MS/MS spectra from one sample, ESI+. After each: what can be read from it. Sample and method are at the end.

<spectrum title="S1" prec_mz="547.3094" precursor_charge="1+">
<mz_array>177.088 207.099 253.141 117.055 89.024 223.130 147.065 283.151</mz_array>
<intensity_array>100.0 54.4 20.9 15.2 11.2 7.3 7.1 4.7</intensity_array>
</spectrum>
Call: Fragments with one fitting formula: 147.065 C6H11O4+, 117.055 C5H9O3+. Elutes at 7.9 min.

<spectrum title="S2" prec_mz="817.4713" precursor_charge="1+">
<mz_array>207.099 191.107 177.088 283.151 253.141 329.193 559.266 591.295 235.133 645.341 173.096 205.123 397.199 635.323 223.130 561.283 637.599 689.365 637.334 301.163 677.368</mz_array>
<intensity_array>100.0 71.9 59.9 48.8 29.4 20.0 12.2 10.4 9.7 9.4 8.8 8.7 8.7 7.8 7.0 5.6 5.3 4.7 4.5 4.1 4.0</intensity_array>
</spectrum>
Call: Tentative composition C40H74KO14+. This ion alone may not settle the call. Some main peaks are unassigned, so the spectrum may be mixed. Elutes at 8.0 min.

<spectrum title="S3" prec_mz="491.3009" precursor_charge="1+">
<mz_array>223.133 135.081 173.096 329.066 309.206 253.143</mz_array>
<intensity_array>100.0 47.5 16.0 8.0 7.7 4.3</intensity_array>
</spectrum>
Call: [M+H]+ of C28H42O7, probably CCCCOCCOCC(O)COc1ccc(C(C)(C)c2ccc(OCC(O)COC)cc2)cc1. Likely class: Benzene and substituted derivatives. Elutes at 7.8 min.
Peaks:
135.081 = C9H11O+
173.096 = C12H13O+
223.133 = C13H19O3+ (piece *C(C)(C)c1ccc(OCC(O)COC)cc1)
309.206 = C18H29O4+ (piece *C(C)(C)c1ccc(OCC(O)COCCOCCCC)cc1)
Structure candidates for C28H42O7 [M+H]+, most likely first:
CCCCOCCOCC(O)COc1ccc(C(C)(C)c2ccc(OCC(O)COC)cc2)cc1 0.76
other 0.24

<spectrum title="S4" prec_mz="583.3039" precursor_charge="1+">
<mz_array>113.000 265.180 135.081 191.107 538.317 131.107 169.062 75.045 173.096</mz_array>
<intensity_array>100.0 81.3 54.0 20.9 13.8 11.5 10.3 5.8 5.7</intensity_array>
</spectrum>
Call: C30H48O9P+; most likely C30H47O9P as [M+H]+. No structure assigned. Elutes at 8.0 min.
Peaks:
75.045 = C3H7O2+
113.000 = CH6O4P+
131.107 = C7H15O2+
135.081 = C9H11O+
169.062 = C5H14O4P+
173.096 = C12H13O+
191.107 = C12H15O2+
265.180 = C16H25O3+
Structure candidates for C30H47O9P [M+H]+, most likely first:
CCCCOCC(O)COc1ccc(C(C)(C)c2ccc(OCC(O)COP(=O)(OC)OCCCC)cc2)cc1 (in silico) 0.16
other 0.84

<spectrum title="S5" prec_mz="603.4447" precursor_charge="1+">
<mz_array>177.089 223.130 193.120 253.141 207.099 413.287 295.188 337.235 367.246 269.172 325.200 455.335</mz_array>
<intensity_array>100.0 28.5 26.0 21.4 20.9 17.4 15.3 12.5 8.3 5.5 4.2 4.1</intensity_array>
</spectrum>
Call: Tentative composition C31H64NaO9+. This ion alone may not settle the call. Elutes at 8.0 min.
Peaks:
413.287 = C21H42NaO6+ (C10H22O3 lost)
455.335 = C24H48NaO6+ (C7H16O3 lost)

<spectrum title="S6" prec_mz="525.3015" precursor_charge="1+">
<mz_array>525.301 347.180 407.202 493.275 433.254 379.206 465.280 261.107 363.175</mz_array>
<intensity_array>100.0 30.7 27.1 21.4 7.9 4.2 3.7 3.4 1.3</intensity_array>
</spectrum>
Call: Losses from the precursor: CH4O to 493.275, C2H4O2 to 465.280. Formula candidates: C35H41O4+ (score 0.35, explains 90%). Elutes at 7.9 min.

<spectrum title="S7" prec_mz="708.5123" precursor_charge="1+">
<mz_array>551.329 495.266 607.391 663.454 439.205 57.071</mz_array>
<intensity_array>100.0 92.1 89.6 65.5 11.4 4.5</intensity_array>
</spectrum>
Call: Losses from the precursor: C2H7N to 663.454. Formula candidates: C44H71NO4P+ (score 0.30, explains 66%). Elutes at 7.9 min.

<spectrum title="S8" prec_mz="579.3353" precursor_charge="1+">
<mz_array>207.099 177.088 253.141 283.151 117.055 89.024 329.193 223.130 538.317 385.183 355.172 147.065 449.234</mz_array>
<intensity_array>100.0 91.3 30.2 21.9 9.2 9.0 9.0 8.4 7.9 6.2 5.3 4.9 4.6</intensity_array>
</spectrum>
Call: Fragments with one fitting formula: 117.055 C5H9O3+. Elutes at 7.9 min.

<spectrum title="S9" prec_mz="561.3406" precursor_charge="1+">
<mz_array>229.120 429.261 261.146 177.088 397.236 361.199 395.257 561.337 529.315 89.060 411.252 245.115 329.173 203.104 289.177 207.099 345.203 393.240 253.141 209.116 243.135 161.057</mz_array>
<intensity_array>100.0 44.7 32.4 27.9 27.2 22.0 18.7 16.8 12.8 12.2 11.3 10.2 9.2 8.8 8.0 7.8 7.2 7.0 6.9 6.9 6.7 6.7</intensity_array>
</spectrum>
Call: Tentative composition C30H50NaO8+. This ion alone may not settle the call. Elutes at 7.9 min.
Peaks:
161.057 = C8H10NaO2+
177.088 = C9H14NaO2+
203.104 = C11H16NaO2+
207.099 = C10H16NaO3+
229.120 = C13H18NaO2+
243.135 = C14H20NaO2+
245.115 = C13H18NaO3+
253.141 = C12H22NaO4+
261.146 = C14H22NaO3+
289.177 = C16H26NaO3+
329.173 = C18H26NaO4+
361.199 = C19H30NaO5+
397.236 = C23H34NaO4+ (C7H16O4 lost)
411.252 = C24H36NaO4+ (C6H14O4 lost)
429.261 = C24H38NaO5+ (C6H12O3 lost)
529.315 = C29H46NaO7+ (CH4O lost)
561.337 = C30H50NaO8+ precursor

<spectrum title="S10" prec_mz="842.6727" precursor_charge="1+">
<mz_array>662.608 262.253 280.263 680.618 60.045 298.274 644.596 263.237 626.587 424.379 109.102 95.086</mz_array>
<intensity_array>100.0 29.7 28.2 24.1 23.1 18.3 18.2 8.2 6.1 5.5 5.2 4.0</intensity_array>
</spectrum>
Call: Tentatively the lipid HexCer 42:2;O4 (C48H91NO10, [M+H]+). Elutes at 8.0 min.
Peaks:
60.045 = C2H6NO+
95.086 = C7H11+
109.102 = C8H13+
262.253 = C18H32N+
263.237 = C18H31O+
280.263 = C18H34NO+
298.274 = C18H36NO2+
424.379 = C26H50NO3+
662.608 = C42H80NO4+ (C6H12O6 lost)
680.618 = C42H82NO5+ (C6H10O5 lost)

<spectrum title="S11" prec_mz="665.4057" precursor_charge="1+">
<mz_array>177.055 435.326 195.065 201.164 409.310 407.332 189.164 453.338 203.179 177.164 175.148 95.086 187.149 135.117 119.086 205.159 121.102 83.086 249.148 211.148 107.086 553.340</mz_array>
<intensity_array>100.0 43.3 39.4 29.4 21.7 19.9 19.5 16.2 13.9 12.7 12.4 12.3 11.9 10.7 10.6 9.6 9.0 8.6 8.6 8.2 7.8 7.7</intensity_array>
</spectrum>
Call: [M+H]+ of C40H56O8; a weak lead is 3-O-trans-Feruloyleuscaphic acid, COc1cc(C=CC(=O)OC2C(O)CC3(C)C(CCC4(C)C3CC=C3C5C(C(=O)O)(CCC(C)C5(C)O)CCC34C)C2(C)C)ccc1O or something close to it. Likely class: Prenol lipids. Elutes at 8.0 min.
Peaks:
83.086 = C6H11+
95.086 = C7H11+
107.086 = C8H11+
119.086 = C9H11+
121.102 = C9H13+
135.117 = C10H15+
175.148 = C13H19+
177.055 = C10H9O3+
177.164 = C13H21+
187.149 = C14H19+
189.164 = C14H21+
195.065 = C10H11O4+
201.164 = C15H21+
203.179 = C15H23+
205.159 = C14H21O+
211.148 = C16H19+
249.148 = C15H21O3+
407.332 = C29H43O+
409.310 = C28H41O2+
435.326 = C30H43O2+
453.338 = C30H45O3+
Structure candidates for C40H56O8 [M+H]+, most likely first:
3-O-trans-Feruloyleuscaphic acid, COc1cc(C=CC(=O)OC2C(O)CC3(C)C(CCC4(C)C3CC=C3C5C(C(=O)O)(CCC(C)C5(C)O)CCC34C)C2(C)C)ccc1O 0.14
COc1cc(C=CC(=O)OCC2(C)C(O)CCC3(C)C2CCC2(C)C3CC=C3C4C(C(=O)O)(CCC(C)C4(C)O)CCC32C)ccc1O 0.13
other 0.73

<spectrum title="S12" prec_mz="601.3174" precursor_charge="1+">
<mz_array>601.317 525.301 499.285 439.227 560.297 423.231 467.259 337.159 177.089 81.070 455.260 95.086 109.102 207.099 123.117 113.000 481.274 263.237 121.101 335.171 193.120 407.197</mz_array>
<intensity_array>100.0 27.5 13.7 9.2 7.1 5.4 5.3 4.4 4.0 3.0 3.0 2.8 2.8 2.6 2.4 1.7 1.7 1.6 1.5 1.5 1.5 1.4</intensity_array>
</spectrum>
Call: Losses from the precursor: C6H10O4 to 455.260. Fragments with one fitting formula: 123.117 C9H15+, 121.101 C9H13+, 109.102 C8H13+, 95.086 C7H11+. Elutes at 8.0 min.

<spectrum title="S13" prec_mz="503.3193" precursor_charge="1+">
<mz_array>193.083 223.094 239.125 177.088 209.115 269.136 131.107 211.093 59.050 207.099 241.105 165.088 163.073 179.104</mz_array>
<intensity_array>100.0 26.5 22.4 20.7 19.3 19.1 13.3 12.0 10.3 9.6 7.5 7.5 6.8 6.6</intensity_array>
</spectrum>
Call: Fragments with one fitting formula: 131.107 C7H15O2+. Elutes at 7.9 min.

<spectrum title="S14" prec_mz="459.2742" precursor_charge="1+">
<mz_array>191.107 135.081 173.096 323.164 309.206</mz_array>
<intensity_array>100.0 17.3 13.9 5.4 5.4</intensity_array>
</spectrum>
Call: [M+H]+ of C27H38O6, probably CCCCOCCOCC(O)COc1ccc(C(C)(C)c2ccc(OCC3CO3)cc2)cc1. Likely class: Benzene and substituted derivatives. Elutes at 8.0 min.
Peaks:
135.081 = C9H11O+
173.096 = C12H13O+
191.107 = C12H15O2+ (piece *C(C)(C)c1ccc(OCC2CO2)cc1)
309.206 = C18H29O4+ (piece *C(C)(C)c1ccc(OCC(O)COCCOCCCC)cc1)
Structure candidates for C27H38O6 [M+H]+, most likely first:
CCCCOCCOCC(O)COc1ccc(C(C)(C)c2ccc(OCC3CO3)cc2)cc1 0.71
other 0.29

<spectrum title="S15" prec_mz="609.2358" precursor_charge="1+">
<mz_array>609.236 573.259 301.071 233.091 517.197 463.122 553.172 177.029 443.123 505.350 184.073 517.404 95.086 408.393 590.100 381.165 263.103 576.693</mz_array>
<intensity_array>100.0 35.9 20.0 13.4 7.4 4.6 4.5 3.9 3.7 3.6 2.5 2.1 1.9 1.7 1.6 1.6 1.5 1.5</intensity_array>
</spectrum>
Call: Losses from the precursor: HCl to 573.259, C4H8 to 553.172. Fragments with one fitting formula: 95.086 C7H11+. Elutes at 8.0 min.

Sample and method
Organism or sample type: Pycnanthemum virginianum
Instrument: Orbitrap Fusion
Material: flower
Setting: botanical garden, adult live plants
Title: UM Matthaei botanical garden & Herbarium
